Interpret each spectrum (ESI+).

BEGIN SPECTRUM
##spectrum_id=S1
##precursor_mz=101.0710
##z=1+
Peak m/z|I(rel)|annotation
59.0606|1.00|C2H7N2+ (C2H2O lost)
60.0447|0.10|C2H6NO+ (C2H3N lost)
86.9156|0.06|
92.9954|0.06|
101.0710|0.10|C4H9N2O+ precursor
END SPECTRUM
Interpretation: Likely formula C4H8N2O ([M+H]+, ion C4H9N2O+). It comes off at 0.0 min.

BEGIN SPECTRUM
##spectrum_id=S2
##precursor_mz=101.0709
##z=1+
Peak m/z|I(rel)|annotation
59.0606|1.00|C2H7N2+ (C2H2O lost)
60.0446|0.13|C2H6NO+ (C2H3N lost)
73.9732|0.06|
75.9220|0.06|
77.0276|0.06|
82.8971|0.06|
84.0496|0.07|
95.9749|0.06|
101.0710|0.08|C4H9N2O+ precursor
101.0727|0.07|
END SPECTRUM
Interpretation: Ion formula C4H9N2O+; adduct and structure open. This scan alone may not settle the call. It comes off at 0.4 min.

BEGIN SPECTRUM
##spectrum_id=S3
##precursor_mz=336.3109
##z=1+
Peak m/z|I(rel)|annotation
71.0856|0.01|
85.1013|0.01|
89.0598|0.11|
133.0860|0.10|
151.0966|0.42|C6H15O4+ (C12H27N lost)
257.2477|0.03|
319.2845|1.00|C18H39O4+ (NH3 lost)
END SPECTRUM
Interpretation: [M+NH4]+ of C18H38O4; a weak lead is Triethylene Glycol Monododecyl Ether, CCCCCCCCCCCCOCCOCCOCCO or something close to it. Class: Organooxygen compounds. It comes off at 0.9 min.
Structure candidates for C18H38O4 [M+NH4]+, most likely first: Triethylene Glycol Monododecyl Ether, CCCCCCCCCCCCOCCOCCOCCO, p=66%; 2-[2-[2-(10-methylundecoxy)ethoxy]ethoxy]ethanol, CC(C)CCCCCCCCCOCCOCCOCCO, p=7%; 2-[2-[2-(3-methylundecoxy)ethoxy]ethoxy]ethanol, CCCCCCCCC(C)CCOCCOCCOCCO, p=4%; 2-[2-[2-(9-methylundecoxy)ethoxy]ethoxy]ethanol, CCC(C)CCCCCCCCOCCOCCOCCO, p=4%; something else, p=19%

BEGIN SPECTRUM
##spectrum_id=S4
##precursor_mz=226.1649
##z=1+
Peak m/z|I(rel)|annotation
59.0494|0.13|C3H7O+ (C6H17NO4 lost)
77.0543|0.01|
81.0699|0.02|
89.0597|0.21|C4H9O2+ (C5H15NO3 lost)
103.0754|0.52|C5H11O2+ (piece *CCOCCOC)
121.0859|0.02|
133.0860|0.24|C6H13O3+ (C3H11NO2 lost)
147.1017|0.12|C7H15O3+ (piece *CCOCCOCCOC)
165.1125|0.04|
173.1326|0.03|
177.1122|0.05|C8H17O4+ (CH7NO lost)
209.1385|1.00|C9H21O5+ (NH3 lost)
END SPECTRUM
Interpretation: Likely COCCOCCOCCOCCO (C9H20O5, [M+NH4]+). Class: Organooxygen compounds. It comes off at 1.1 min.
Structure candidates for C9H20O5 [M+NH4]+, most likely first: COCCOCCOCCOCCO, p=80%; something else, p=20%

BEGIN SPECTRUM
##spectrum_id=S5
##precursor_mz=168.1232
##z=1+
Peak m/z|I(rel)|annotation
89.0598|1.00|C4H9O2+ (piece *CCOCCO)
107.0703|0.05|C4H11O3+ (piece *OCCOCCO)
130.0864|0.05|
133.0860|0.14|C6H13O3+ (H2O + NH3 lost)
150.0550|0.02|
150.0915|0.01|
151.0966|0.77|C6H15O4+ (NH3 lost)
END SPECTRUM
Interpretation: Likely Triethylene glycol, OCCOCCOCCO (C6H14O4, [M+NH4]+). Class: Organooxygen compounds. It comes off at 1.2 min.
Structure candidates for C6H14O4 [M+NH4]+, most likely first: Triethylene glycol, OCCOCCOCCO, p=81%; something else, p=19%

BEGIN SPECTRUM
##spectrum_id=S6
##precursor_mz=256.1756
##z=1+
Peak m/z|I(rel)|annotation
50.9382|0.01|
69.9816|0.01|
89.0598|0.19|C4H9O2+ (piece *CCOCCO)
94.0897|0.01|
129.8445|0.01|
133.0861|0.29|C6H13O3+ (piece *CCOCCOCCO)
151.0967|0.03|
177.1125|0.08|C8H17O4+ (piece *CCOCCOCCOCCO)
195.1232|0.03|
221.1021|0.02|
239.1492|1.00|C10H23O6+ (NH3 lost)
END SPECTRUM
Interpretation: Likely pentaethylene glycol, OCCOCCOCCOCCOCCO (C10H22O6, [M+NH4]+). Class: Organooxygen compounds. It comes off at 1.3 min.
Structure candidates for C10H22O6 [M+NH4]+, most likely first: pentaethylene glycol, OCCOCCOCCOCCOCCO, p=90%; something else, p=10%

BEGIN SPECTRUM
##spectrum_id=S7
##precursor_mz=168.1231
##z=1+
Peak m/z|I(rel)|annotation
89.0598|1.00|C4H9O2+ (piece *CCOCCO)
107.0704|0.05|C4H11O3+ (piece *OCCOCCO)
130.0864|0.03|
133.0861|0.12|C6H13O3+ (H2O + NH3 lost)
151.0967|0.73|C6H15O4+ (NH3 lost)
END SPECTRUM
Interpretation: Likely Triethylene glycol, OCCOCCOCCO (C6H14O4, [M+NH4]+). Class: Organooxygen compounds. It comes off at 1.3 min.
Structure candidates for C6H14O4 [M+NH4]+, most likely first: Triethylene glycol, OCCOCCOCCO, p=81%; something else, p=19%

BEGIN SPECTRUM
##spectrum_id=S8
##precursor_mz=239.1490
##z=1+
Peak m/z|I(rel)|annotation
59.0607|0.06|
88.1224|0.01|
89.0598|1.00|C4H9O2+ (piece *CCOCCO)
107.0703|0.03|
130.0863|0.02|
132.8341|0.01|
133.0861|0.65|C6H13O3+ (piece *CCOCCOCCO)
136.0868|0.01|
151.0967|0.06|C6H15O4+ (piece *OCCOCCOCCO)
177.1124|0.13|C8H17O4+ (piece *CCOCCOCCOCCO)
194.8240|0.01|
195.1229|0.04|C8H19O5+ (C2H4O lost)
200.0962|0.01|
239.1491|0.26|C10H23O6+ precursor
END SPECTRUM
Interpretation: Likely pentaethylene glycol, OCCOCCOCCOCCOCCO (C10H22O6, [M+H]+). Class: Organooxygen compounds. It comes off at 1.4 min.
Structure candidates for C10H22O6 [M+H]+, most likely first: pentaethylene glycol, OCCOCCOCCOCCOCCO, p=90%; something else, p=10%

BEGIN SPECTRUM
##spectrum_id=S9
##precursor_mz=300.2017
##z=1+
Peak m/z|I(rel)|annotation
61.9450|0.03|
75.0063|0.03|
89.0598|0.13|C4H9O2+
90.9965|0.03|
115.8492|0.03|
132.0231|0.03|
133.0860|0.14|C6H13O3+ (C6H17NO4 lost)
136.0619|0.19|
160.0872|0.03|
172.1709|0.03|
177.1124|0.11|
211.8687|0.03|
211.8740|0.05|
214.8117|0.03|
267.9901|0.03|
282.2793|0.05|
283.1754|1.00|C12H27O7+ (NH3 lost)
296.1010|0.03|
END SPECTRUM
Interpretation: [M+NH4]+ of C12H26O7; a weak lead is Hexaethylene glycol, OCCOCCOCCOCCOCCOCCO or something close to it. It comes off at 1.5 min.
Structure candidates for C12H26O7 [M+NH4]+, most likely first: Hexaethylene glycol, OCCOCCOCCOCCOCCOCCO, p=34%; something else, p=66%

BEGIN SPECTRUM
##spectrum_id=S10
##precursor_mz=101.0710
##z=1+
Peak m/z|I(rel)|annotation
59.0606|1.00|C2H7N2+ (C2H2O lost)
60.0446|0.08|C2H6NO+ (C2H3N lost)
85.8645|0.05|
101.0709|0.11|C4H9N2O+ precursor
END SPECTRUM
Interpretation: Likely formula C4H8N2O ([M+H]+, ion C4H9N2O+). It comes off at 1.7 min.

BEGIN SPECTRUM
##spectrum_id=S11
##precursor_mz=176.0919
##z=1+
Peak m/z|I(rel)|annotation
56.0498|0.03|
84.0445|0.80|C4H6NO+ (C3H8O3 lost)
85.0285|0.03|
86.0601|0.02|
88.0394|0.02|
102.0549|0.05|C4H8NO2+ (piece *CCC(N)C(=O)O)
116.0706|0.01|
118.0863|0.07|C5H12NO2+ (C2H2O2 lost)
130.0222|0.01|
130.0500|1.00|C5H8NO3+ (C2H6O lost)
130.0864|0.98|C6H12NO2+ (CH2O2 lost)
131.0341|0.10|C5H7O4+ (C2H7N lost)
132.0657|0.04|C5H10NO3+ (C2H4O lost)
159.0653|0.11|C7H11O4+ (NH3 lost)
171.0766|0.02|
176.0920|0.39|C7H14NO4+ precursor
END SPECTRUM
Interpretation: Likely Poly(gamma-ethyl L-glutamate), CCOC(=O)CCC(N)C(=O)O (C7H13NO4, [M+H]+). Class: Carboxylic acids and derivatives. It comes off at 1.9 min.
Structure candidates for C7H13NO4 [M+H]+, most likely first: Poly(gamma-ethyl L-glutamate), CCOC(=O)CCC(N)C(=O)O, p=76%; something else, p=24%

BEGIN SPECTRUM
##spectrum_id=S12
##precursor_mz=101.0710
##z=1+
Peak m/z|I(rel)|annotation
59.0606|1.00|C2H7N2+ (C2H2O lost)
60.0447|0.14|C2H6NO+ (C2H3N lost)
67.9349|0.06|
101.0710|0.09|C4H9N2O+ precursor
END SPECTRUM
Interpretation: Likely formula C4H8N2O ([M+H]+, ion C4H9N2O+). It comes off at 2.1 min.

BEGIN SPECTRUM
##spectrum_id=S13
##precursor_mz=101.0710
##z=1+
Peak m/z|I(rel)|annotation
59.0607|1.00|C2H7N2+ (C2H2O lost)
60.0447|0.22|C2H6NO+ (C2H3N lost)
76.9696|0.05|
101.0711|0.12|C4H9N2O+ precursor
END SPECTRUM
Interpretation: Likely formula C4H8N2O ([M+H]+, ion C4H9N2O+). It comes off at 2.3 min.
Structure candidates for C4H8N2O [M+H]+, most likely first: N-(1-aminoethenyl)acetamide, C=C(N)NC(C)=O, p=7%; N-[(Z)-2-aminoethenyl]acetamide, CC(=O)NC=CN, p=3%; something else, p=90%

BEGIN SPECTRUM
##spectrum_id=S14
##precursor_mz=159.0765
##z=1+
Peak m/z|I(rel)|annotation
72.0808|0.02|
81.0448|0.06|C4H5N2+ (C2H6O3 lost)
82.0526|0.01|
95.0604|0.11|C5H7N2+ (CH2O2 + H2O lost)
111.0554|0.56|C5H7N2O+ (CH4O2 lost)
118.0864|0.01|
123.0554|0.58|C6H7N2O+ (2 H2O lost)
132.0808|0.03|
141.0660|1.00|C6H9N2O2+ (H2O lost)
159.0765|0.14|C6H11N2O3+ precursor
END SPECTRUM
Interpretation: Likely 1-(1H-imidazol-4-yl)propane-1,2,3-triol, OCC(O)C(O)c1c[nH]cn1 (C6H10N2O3, [M+H]+). Class: Azoles. It comes off at 2.7 min.
Structure candidates for C6H10N2O3 [M+H]+, most likely first: 1-(1H-imidazol-4-yl)propane-1,2,3-triol, OCC(O)C(O)c1c[nH]cn1, p=75%; something else, p=25%

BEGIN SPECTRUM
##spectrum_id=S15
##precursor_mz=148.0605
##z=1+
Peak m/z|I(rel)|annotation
84.0445|0.15|C4H6NO+ (CH2O2 + H2O lost)
88.0394|1.00|C3H6NO2+ (C2H4O2 lost)
102.0551|0.56|C4H8NO2+ (CH2O2 lost)
102.0914|0.02|
130.0500|0.10|C5H8NO3+ (H2O lost)
148.0606|0.13|C5H10NO4+ precursor
END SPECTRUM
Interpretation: Tentatively glutamic acid, NC(CCC(=O)O)C(=O)O (C5H9NO4, [M+H]+). Class: Carboxylic acids and derivatives. It comes off at 3.4 min.
Structure candidates for C5H9NO4 [M+H]+, most likely first: glutamic acid, NC(CCC(=O)O)C(=O)O, p=50%; CC(N)(CC(=O)O)C(=O)O, p=8%; 3-Aminopentanedioic acid, NC(CC(=O)O)CC(=O)O, p=7%; N-methyl-d-aspartic acid, CNC(CC(=O)O)C(=O)O, p=3%; something else, p=32%

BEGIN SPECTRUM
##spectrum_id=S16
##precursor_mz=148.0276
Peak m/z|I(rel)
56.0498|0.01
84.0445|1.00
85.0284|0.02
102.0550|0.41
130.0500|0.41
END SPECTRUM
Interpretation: By mass alone: 84.0445 C4H6NO+. Commonly read as 84.0445 (glutamate or glutamine fragment), though other structures fit. It comes off at 3.6 min.

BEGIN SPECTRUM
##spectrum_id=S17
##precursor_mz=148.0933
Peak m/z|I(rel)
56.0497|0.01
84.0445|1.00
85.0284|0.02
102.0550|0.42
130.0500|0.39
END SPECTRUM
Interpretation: Not annotated. It comes off at 3.7 min.

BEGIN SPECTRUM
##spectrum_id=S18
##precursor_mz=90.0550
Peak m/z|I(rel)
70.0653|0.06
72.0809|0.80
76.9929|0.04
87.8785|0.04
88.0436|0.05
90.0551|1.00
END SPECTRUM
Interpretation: Ion formula C3H8NO2+; adduct and structure open. This scan alone may not settle the call. It comes off at 3.9 min.

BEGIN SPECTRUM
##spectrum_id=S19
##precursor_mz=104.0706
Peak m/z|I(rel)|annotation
57.0337|0.04|
58.0654|0.17|C3H8N+ (CH2O2 lost)
69.0336|0.25|C4H5O+ (H2O + NH3 lost)
71.9973|0.04|
74.9241|0.03|
78.0627|0.03|
86.0601|0.44|C4H8NO+ (H2O lost)
87.0442|1.00|C4H7O2+ (NH3 lost)
104.0706|0.23|C4H10NO2+ precursor
END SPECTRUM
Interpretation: Likely gamma-Aminobutyric acid, NCCCC(=O)O (C4H9NO2, [M+H]+). It comes off at 4.0 min.
Structure candidates for C4H9NO2 [M+H]+, most likely first: gamma-Aminobutyric acid, NCCCC(=O)O, p=74%; something else, p=26%

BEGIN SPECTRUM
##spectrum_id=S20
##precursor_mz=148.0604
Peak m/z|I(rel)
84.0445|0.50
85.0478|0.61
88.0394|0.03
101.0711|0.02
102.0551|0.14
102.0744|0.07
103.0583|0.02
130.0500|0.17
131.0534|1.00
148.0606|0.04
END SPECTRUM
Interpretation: Likely glutamic acid, NC(CCC(=O)O)C(=O)O (C5H9NO4, [M+H]+). Much of the strong signal is not assigned to this ion. It comes off at 4.0 min.

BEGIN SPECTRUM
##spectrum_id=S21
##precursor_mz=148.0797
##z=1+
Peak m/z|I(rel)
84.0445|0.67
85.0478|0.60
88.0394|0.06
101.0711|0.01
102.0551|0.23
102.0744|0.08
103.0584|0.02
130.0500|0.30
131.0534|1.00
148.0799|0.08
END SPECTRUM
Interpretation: Mass differences fit NH3 to 131.0534. It comes off at 4.1 min.

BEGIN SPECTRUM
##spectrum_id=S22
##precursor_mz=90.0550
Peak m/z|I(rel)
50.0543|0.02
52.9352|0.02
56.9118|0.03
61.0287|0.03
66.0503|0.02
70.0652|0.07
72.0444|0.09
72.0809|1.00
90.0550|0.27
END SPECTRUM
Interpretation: Ion formula C3H8NO2+; adduct and structure open. Much of the strong signal is not assigned to this ion. It comes off at 4.2 min.

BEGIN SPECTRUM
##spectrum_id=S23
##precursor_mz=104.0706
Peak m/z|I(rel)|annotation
58.0654|0.09|C3H8N+ (CH2O2 lost)
61.9605|0.02|
63.9958|0.02|
69.0336|0.19|C4H5O+ (H2O + NH3 lost)
86.0601|0.29|C4H8NO+ (H2O lost)
87.0442|1.00|C4H7O2+ (NH3 lost)
104.0705|0.10|C4H10NO2+ precursor
END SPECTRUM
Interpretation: Likely gamma-Aminobutyric acid, NCCCC(=O)O (C4H9NO2, [M+H]+). It comes off at 4.2 min.
Structure candidates for C4H9NO2 [M+H]+, most likely first: gamma-Aminobutyric acid, NCCCC(=O)O, p=75%; something else, p=25%

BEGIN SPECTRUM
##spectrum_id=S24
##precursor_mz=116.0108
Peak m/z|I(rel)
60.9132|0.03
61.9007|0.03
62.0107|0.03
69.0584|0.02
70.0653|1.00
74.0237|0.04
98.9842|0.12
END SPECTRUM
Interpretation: Mass differences fit NH3 to 98.9842. It comes off at 4.3 min.

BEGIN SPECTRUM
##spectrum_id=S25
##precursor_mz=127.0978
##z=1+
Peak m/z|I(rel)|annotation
60.0559|0.02|
68.0496|0.08|C4H6N+ (CH5N3 lost)
85.0761|1.00|C4H9N2+ (CH2N2 lost)
110.0714|0.48|C5H8N3+ (NH3 lost)
127.0979|0.90|C5H11N4+ precursor
END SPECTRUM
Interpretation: Likely formula C5H10N4 ([M+H]+, ion C5H11N4+). Class: Organonitrogen compounds. It comes off at 9.5 min.
Structure candidates for C5H10N4 [M+H]+, most likely first: 2-(3-cyanopropyl)guanidine, N#CCCCN=C(N)N, p=49%; 5,6-dihydro-1H-pyridazine-2-carboximidamide, N=C(N)N1C=CCCN1, p=4%; something else, p=47%

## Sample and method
Organism or sample type: Komagataella phaffii
MS platform: Q Exactive HF
Sample metadata: method: ZIC-pHILIC positive DDA low mass range, NCE 10
Data set: Komagataella phaffii metabolites Zic-pHILIC
Tags: yeast, HILIC, metabolites
